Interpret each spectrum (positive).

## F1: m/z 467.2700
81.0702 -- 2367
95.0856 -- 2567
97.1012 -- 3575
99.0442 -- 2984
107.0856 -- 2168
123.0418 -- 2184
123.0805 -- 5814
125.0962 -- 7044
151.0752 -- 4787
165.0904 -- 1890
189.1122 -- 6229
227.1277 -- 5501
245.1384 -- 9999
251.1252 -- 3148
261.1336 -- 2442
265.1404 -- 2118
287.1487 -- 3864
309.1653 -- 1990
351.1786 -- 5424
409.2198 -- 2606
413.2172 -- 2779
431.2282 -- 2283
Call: Formula candidates: C19H39N4O9+, score 0.25. Fragments with one fitting formula: 107.0856 C8H11+, 97.1012 C7H13+, 95.0856 C7H11+, 81.0702 C6H9+. It comes off at 2.6 min.

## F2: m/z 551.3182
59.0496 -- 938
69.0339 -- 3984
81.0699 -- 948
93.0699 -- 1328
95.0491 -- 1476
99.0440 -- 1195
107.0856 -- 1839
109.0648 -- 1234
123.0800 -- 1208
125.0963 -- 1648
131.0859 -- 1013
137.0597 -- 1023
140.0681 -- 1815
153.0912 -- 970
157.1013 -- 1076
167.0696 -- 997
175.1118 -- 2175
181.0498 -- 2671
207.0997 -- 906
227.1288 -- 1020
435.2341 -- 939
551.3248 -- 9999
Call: Formula candidates: C28H48NaO9+, score 0.12. Fragments with one fitting formula: 157.1013 C12H13+, 131.0859 C10H11+, 107.0856 C8H11+, 93.0699 C7H9+, 81.0699 C6H9+, 59.0496 C3H7O+. It comes off at 2.6 min.

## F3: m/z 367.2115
59.0496 -- 2213 = C3H7O+
71.0495 -- 2206 = C4H7O+
93.0700 -- 1830 = C7H9+
95.0492 -- 1163 = C6H7O+
95.0856 -- 1120 = C7H11+
97.0649 -- 841 = C6H9O+
99.0441 -- 9999 = C5H7O2+
99.0805 -- 1407 = C6H11O+
101.0598 -- 873 = C5H9O2+
107.0856 -- 1147 = C8H11+
109.0649 -- 4423 = C7H9O+
119.0856 -- 971 = C9H11+
123.0416 -- 820
123.0805 -- 2065
125.0598 -- 1627 = C7H9O2+
127.0754 -- 1139 = C7H11O2+
137.0962 -- 1830 = C9H13O+
140.0681 -- 746
147.0805 -- 858 = C10H11O+
165.0911 -- 3559 = C10H13O2+
183.1017 -- 1565 = C10H15O3+ (C10H16O3 lost)
367.2104 -- 3586 = C20H31O6+ (precursor)
Call: Ion C20H31O6+, likely [M+H]+ of C20H30O6; structure open. This scan alone may not settle the call. (p = 0.79). It comes off at 2.6 min.

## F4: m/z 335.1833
55.0548 -- 600 = C4H7+
59.0496 -- 1271 = C3H7O+
69.0339 -- 605 = C4H5O+
71.0495 -- 1343 = C4H7O+
81.0701 -- 1039 = C6H9+
83.0493 -- 762 = C5H7O+
85.0649 -- 1767 = C5H9O+
93.0699 -- 915 = C7H9+
95.0492 -- 663 = C6H7O+
95.0856 -- 995 = C7H11+
97.0648 -- 736 = C6H9O+
97.1012 -- 814 = C7H13+
99.0441 -- 1201 = C5H7O2+
107.0856 -- 2614 = C8H11+
109.0648 -- 947 = C7H9O+
111.0805 -- 820 = C7H11O+
119.0856 -- 684 = C9H11+
123.0805 -- 867
125.0599 -- 743 = C7H9O2+
125.0962 -- 3625
143.1068 -- 2524 = C8H15O2+ (C9H13NaO3 lost)
335.1832 -- 9999 = C17H28NaO5+ (precursor)
Call: Ion C17H28NaO5+, likely [M+Na]+ of C17H28O5; structure open. This scan alone may not settle the call. (p = 0.74). It comes off at 2.7 min.

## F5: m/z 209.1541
71.0495 -- 3064 = C4H7O+ (C9H14O lost)
81.0700 -- 2207 = C6H9+ (C7H12O2 lost)
91.0542 -- 2040 = C7H7+ (C6H14O2 lost)
93.0336 -- 2588 = C6H5O+ (C7H16O lost)
93.0700 -- 5292 = C7H9+ (C6H12O2 lost)
95.0856 -- 3635 = C7H11+ (C6H10O2 lost)
99.0441 -- 2556 = C5H7O2+ (C8H14 lost)
106.0414 -- 4880 = C7H6O+•
107.0856 -- 3322 = C8H11+ (C5H10O2 lost)
119.0856 -- 2276 = C9H11+ (C4H10O2 lost)
121.0648 -- 7114 = C8H9O+ (C5H12O lost)
121.1012 -- 2461
123.0805 -- 2917
125.0598 -- 2279 = C7H9O2+ (C6H12 lost)
133.1013 -- 3579 = C10H13+ (C3H8O2 lost)
135.1168 -- 3330 = C10H15+ (C3H6O2 lost)
145.1013 -- 3071 = C11H13+ (C2H8O2 lost)
149.0599 -- 9999
151.1119 -- 5078 = C10H15O+ (C3H6O lost)
153.0911 -- 2754 = C9H13O2+ (C4H8 lost)
163.1119 -- 3452 = C11H15O+ (C2H6O lost)
177.0548 -- 3711
Call: Ion C13H21O2+, likely [M+H]+ of C13H20O2; structure open. (p = 0.90). It comes off at 2.7 min.

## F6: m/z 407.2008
55.0547 -- 2082 = C4H7+
59.0496 -- 2365 = C3H7O+
83.0857 -- 6728 = C6H11+
93.0699 -- 1854 = C7H9+
97.1013 -- 4555 = C7H13+
99.0441 -- 1627 = C5H7O2+
107.0856 -- 2644 = C8H11+
111.0805 -- 4677 = C7H11O+
125.0962 -- 5912
129.0910 -- 1656 = C7H13O2+
157.0863 -- 3171 = C8H13O3+
175.0967 -- 7060 = C8H15O4+
189.1124 -- 3037 = C9H17O4+
203.1279 -- 1798 = C10H19O4+
213.1124 -- 3755 = C11H17O4+ (C9H15NaO3 lost)
217.1437 -- 9145 = C11H21O4+ (C9H11NaO3 lost)
227.1275 -- 1622 = C12H19O4+ (C8H13NaO3 lost)
231.1229 -- 7392 = C11H19O5+ (C9H13NaO2 lost)
245.1383 -- 4016 = C12H21O5+ (C8H11NaO2 lost)
355.2120 -- 2486 = C19H31O6+ (CHNaO lost)
373.2227 -- 7572
407.2039 -- 9999 = C20H32NaO7+ (precursor)
Call: Ion formula probably C20H32NaO7+. This ion alone may not settle the call. (p = 0.67). It comes off at 2.7 min.

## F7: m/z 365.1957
71.0495 -- 795 = C4H7O+
81.0701 -- 901 = C6H9+
83.0494 -- 987 = C5H7O+
93.0700 -- 822 = C7H9+
95.0492 -- 1153 = C6H7O+
95.0855 -- 1084 = C7H11+
99.0442 -- 2093 = C5H7O2+
107.0856 -- 789 = C8H11+
109.0650 -- 1190 = C7H9O+
123.0418 -- 1269
123.0806 -- 1079
125.0962 -- 829
135.0803 -- 838 = C9H11O+
149.0595 -- 855 = C9H9O2+
149.0965 -- 798 = C10H13O+
165.0910 -- 1186 = C10H13O2+
183.1017 -- 809 = C10H15O3+ (C10H14O3 lost)
195.1001 -- 1218
209.1155 -- 1037
259.1329 -- 3899 = C16H19O3+ (C4H10O3 lost)
347.1852 -- 1180 = C20H27O5+ (H2O lost)
365.1933 -- 9999 = C20H29O6+ (precursor)
Call: Composition C20H29O6+; not identified further. This scan alone may not settle the call. (p = 0.97). It comes off at 2.8 min.

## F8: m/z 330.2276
71.0494 -- 677 = C4H7O+
81.0701 -- 879 = C6H9+
95.0856 -- 888 = C7H11+
121.1012 -- 697
123.0805 -- 487
123.1169 -- 452 = C9H15+
125.0597 -- 1150 = C7H9O2+
127.1118 -- 1120 = C8H15O+
149.0961 -- 482 = C10H13O+ (C7H19NO4 lost)
155.1068 -- 723 = C9H15O2+ (C8H17NO3 lost)
158.1541 -- 7763 = C9H20NO+ (C8H12O4 lost)
159.1576 -- 724
163.1119 -- 799 = C11H15O+ (C6H17NO4 lost)
181.1224 -- 773 = C11H17O2+ (C6H15NO3 lost)
191.1067 -- 906
197.1172 -- 723 = C11H17O3+ (C6H15NO2 lost)
209.1174 -- 9999
210.1207 -- 1284
277.1797 -- 1263 = C17H25O3+ (2 H2O + NH3 lost)
295.1904 -- 4748 = C17H27O4+ (H2O + NH3 lost)
295.2259 -- 627
296.1936 -- 1019
Call: Composition C17H32NO5+; not identified further. (p = 0.97). It comes off at 2.8 min.

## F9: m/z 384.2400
71.0495 -- 3686 = C4H7O+
81.0701 -- 1593 = C6H9+
93.0700 -- 1568 = C7H9+
95.0492 -- 1327 = C6H7O+
95.0856 -- 1963 = C7H11+
97.0648 -- 1410 = C6H9O+
99.0441 -- 9999 = C5H7O2+
107.0856 -- 1990 = C8H11+
109.0648 -- 1562 = C7H9O+
111.0805 -- 1294 = C7H11O+
121.1013 -- 1326
123.0805 -- 2014
125.0599 -- 1416 = C7H9O2+
125.0961 -- 1952
127.0754 -- 1471 = C7H11O2+
149.0963 -- 1643 = C10H13O+
165.0912 -- 1822 = C10H13O2+
183.1017 -- 2710 = C10H15O3+
209.1173 -- 1634 = C12H17O3+ (C8H17NO3 lost)
267.1588 -- 1985 = C15H23O4+ (C5H11NO2 lost)
331.1904 -- 1853 = C20H27O4+ (2 H2O + NH3 lost)
349.2016 -- 2180 = C20H29O5+ (H2O + NH3 lost)
Call: Ion C20H34NO6+, likely [M+NH4]+ of C20H30O6; structure open. (p = 0.84). It comes off at 2.8 min.

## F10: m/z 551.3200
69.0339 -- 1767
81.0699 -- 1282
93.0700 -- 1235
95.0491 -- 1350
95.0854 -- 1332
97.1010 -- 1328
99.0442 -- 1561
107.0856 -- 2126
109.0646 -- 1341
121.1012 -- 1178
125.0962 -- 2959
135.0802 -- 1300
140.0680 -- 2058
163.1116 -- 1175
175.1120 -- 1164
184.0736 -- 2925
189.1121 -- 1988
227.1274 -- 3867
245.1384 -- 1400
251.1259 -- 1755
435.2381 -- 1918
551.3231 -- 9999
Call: Formula candidates: C28H48NaO9+, score 0.08. Fragments with one fitting formula: 107.0856 C8H11+, 97.1010 C7H13+, 95.0854 C7H11+, 93.0700 C7H9+, 81.0699 C6H9+. It comes off at 2.8 min.

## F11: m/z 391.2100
81.0701 -- 791 = C6H9+
85.0649 -- 665 = C5H9O+
93.0699 -- 858 = C7H9+
95.0492 -- 611 = C6H7O+
95.0856 -- 1835 = C7H11+
99.0441 -- 827 = C5H7O2+
99.0805 -- 612 = C6H11O+
107.0856 -- 1127 = C8H11+
109.0649 -- 717 = C7H9O+
109.1014 -- 637 = C8H13+
111.0806 -- 676 = C7H11O+
123.0806 -- 873
125.0963 -- 1340
149.0235 -- 2863 = C8H5O3+
149.0963 -- 657 = C10H13O+
153.0912 -- 661 = C9H13O2+
163.1118 -- 1033 = C11H15O+
167.1068 -- 839 = C10H15O2+
249.1850 -- 1592 = C16H25O2+ (C4H7NaO4 lost)
327.2166 -- 705
357.2281 -- 1094
391.2094 -- 9999 = C20H32NaO6+ (precursor)
Call: Ion formula probably C20H32NaO6+. This scan alone may not settle the call. (p = 0.66). It comes off at 2.9 min.

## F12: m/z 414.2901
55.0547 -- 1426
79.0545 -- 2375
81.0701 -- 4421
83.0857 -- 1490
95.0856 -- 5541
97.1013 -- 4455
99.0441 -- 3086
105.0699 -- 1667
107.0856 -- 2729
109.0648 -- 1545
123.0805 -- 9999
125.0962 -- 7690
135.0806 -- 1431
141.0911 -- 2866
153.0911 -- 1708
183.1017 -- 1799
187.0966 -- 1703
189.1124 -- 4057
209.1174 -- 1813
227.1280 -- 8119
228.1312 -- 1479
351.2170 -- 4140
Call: Fragments with one fitting formula: 107.0856 C8H11+, 105.0699 C8H9+, 97.1013 C7H13+, 95.0856 C7H11+, 83.0857 C6H11+, 81.0701 C6H9+, 79.0545 C6H7+, 55.0547 C4H7+. It comes off at 2.9 min.

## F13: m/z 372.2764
81.0701 -- 6533 = C6H9+
83.0857 -- 4694 = C6H11+
93.0700 -- 3657 = C7H9+
95.0856 -- 7724 = C7H11+
97.0650 -- 3112 = C6H9O+
97.1013 -- 4045 = C7H13+
99.0441 -- 8446 = C5H7O2+
99.0805 -- 3156 = C6H11O+
107.0856 -- 4963 = C8H11+
109.0648 -- 3479 = C7H9O+
109.1013 -- 3664 = C8H13+
111.0805 -- 3889 = C7H11O+
123.0805 -- 5346
125.0963 -- 7074
127.1118 -- 3855 = C8H15O+
155.1070 -- 3725 = C9H15O2+
165.0914 -- 3195 = C10H13O2+
183.1019 -- 4226 = C10H15O3+ (C10H23NO2 lost)
205.1226 -- 4960
223.1332 -- 7900
291.1953 -- 5995 = C18H27O3+ (C2H11NO2 lost)
309.2055 -- 9999 = C18H29O4+ (C2H9NO lost)
Call: Ion C20H38NO5+, likely [M+NH4]+ of C20H34O5; structure open. This scan alone may not settle the call. (p = 0.85). It comes off at 2.9 min.

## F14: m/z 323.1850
71.0495 -- 3462 = C4H7O+
81.0701 -- 3093 = C6H9+
93.0700 -- 3803 = C7H9+
95.0857 -- 3857 = C7H11+
99.0443 -- 4968 = C5H7O2+
99.0806 -- 2888 = C6H11O+
109.0650 -- 3711 = C7H9O+
119.0858 -- 3025 = C9H11+
123.0806 -- 4030
125.0962 -- 3579
133.1014 -- 3034 = C10H13+ (C8H14O5 lost)
135.0805 -- 3642 = C9H11O+ (C9H16O4 lost)
153.0912 -- 3684 = C9H13O2+ (C9H14O3 lost)
163.0756 -- 6991 = C10H11O2+ (C8H16O3 lost)
167.0703 -- 3459 = C9H11O3+ (C9H16O2 lost)
197.0124 -- 9091
215.0229 -- 2917
287.1642 -- 3310 = C18H23O3+ (2 H2O lost)
295.0847 -- 3291
305.1746 -- 5082 = C18H25O4+ (H2O lost)
305.2114 -- 2942
323.1834 -- 9999 = C18H27O5+ (precursor)
Call: Composition C18H27O5+; not identified further. This scan alone may not settle the call. (p = 0.96). It comes off at 3.0 min.

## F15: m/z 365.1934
81.0700 -- 1789 = C6H9+
83.0495 -- 1562 = C5H7O+
93.0700 -- 1578 = C7H9+
95.0492 -- 1304 = C6H7O+
95.0856 -- 2481 = C7H11+
97.0650 -- 1374 = C6H9O+
99.0442 -- 2348 = C5H7O2+
107.0857 -- 1907 = C8H11+
109.0650 -- 1647 = C7H9O+
109.1013 -- 1323 = C8H13+
121.1015 -- 1354
123.0806 -- 2198
125.0963 -- 1755
133.1012 -- 1400 = C10H13+
135.0806 -- 1413 = C9H11O+
149.0599 -- 1260 = C9H9O2+
149.0964 -- 1463 = C10H13O+
153.0910 -- 1238 = C9H13O2+
155.1068 -- 1185 = C9H15O2+
165.0910 -- 1305 = C10H13O2+
293.2115 -- 1488
365.1935 -- 9999 = C18H30NaO6+ (precursor)
Call: Ion C18H30NaO6+, likely [M+Na]+ of C18H30O6; structure open. This scan alone may not settle the call. (p = 0.88). It comes off at 3.0 min.

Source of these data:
Organism: Homo sapiens
Acquired on: Q Exactive
Method: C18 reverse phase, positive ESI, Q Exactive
Time: day 0
Material: arm skin swab
Extract: ethanol-water (9:1)
Keywords: SEED, untargeted metabolomics, fecal
Accession: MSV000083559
